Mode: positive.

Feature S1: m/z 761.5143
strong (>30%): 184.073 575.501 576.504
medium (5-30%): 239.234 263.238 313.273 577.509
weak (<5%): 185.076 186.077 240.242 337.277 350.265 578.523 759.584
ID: Probably PS 34:2, C40H74NO10P, as [M+H]+. The selected precursor is its M+1 isotope peak. Estimated probability 0.89. Elutes at 8.5 min.

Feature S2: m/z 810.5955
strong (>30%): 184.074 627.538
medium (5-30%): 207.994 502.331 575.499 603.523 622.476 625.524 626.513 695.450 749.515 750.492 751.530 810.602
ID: Ion formula probably C46H85NO8P+. A better scan would help confirm this. Elutes at 9.2 min.

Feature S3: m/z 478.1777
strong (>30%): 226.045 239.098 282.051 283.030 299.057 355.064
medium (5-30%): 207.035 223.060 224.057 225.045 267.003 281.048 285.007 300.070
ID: Reads as siloxane background ion. A better scan would help confirm this. Estimated probability 0.93. Elutes at 9.3 min.

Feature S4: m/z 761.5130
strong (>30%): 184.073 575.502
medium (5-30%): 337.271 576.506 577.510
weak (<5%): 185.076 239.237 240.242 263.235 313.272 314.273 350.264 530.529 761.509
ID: [M+H]+ of PS 34:2, C40H74NO10P. The selected precursor is its M+1 isotope peak. Estimated probability 0.91. Elutes at 9.3 min.

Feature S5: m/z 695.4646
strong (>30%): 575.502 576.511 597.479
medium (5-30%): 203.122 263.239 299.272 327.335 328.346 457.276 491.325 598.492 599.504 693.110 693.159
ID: Ion formula probably C39H68O8P+. Elutes at 9.5 min.

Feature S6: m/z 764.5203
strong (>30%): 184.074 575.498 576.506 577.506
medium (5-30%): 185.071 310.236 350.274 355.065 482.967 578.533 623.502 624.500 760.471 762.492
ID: Ion formula probably C43H75NO8P+. Elutes at 9.6 min.

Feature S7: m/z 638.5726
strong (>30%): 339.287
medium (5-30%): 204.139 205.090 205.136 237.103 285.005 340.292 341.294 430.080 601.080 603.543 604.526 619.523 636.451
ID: Ion formula probably C39H76NO5+. Elutes at 10.2 min.

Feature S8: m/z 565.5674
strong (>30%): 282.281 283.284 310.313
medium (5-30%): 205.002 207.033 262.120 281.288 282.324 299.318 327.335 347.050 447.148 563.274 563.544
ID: Ion formula C36H73N2O2+; adduct and structure open. A better scan would help confirm this. Elutes at 10.2 min.

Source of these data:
Acquired on: maXis
Method: C18 reversed phase, ESI, maXis Q-TOF
Run type: blank
Title: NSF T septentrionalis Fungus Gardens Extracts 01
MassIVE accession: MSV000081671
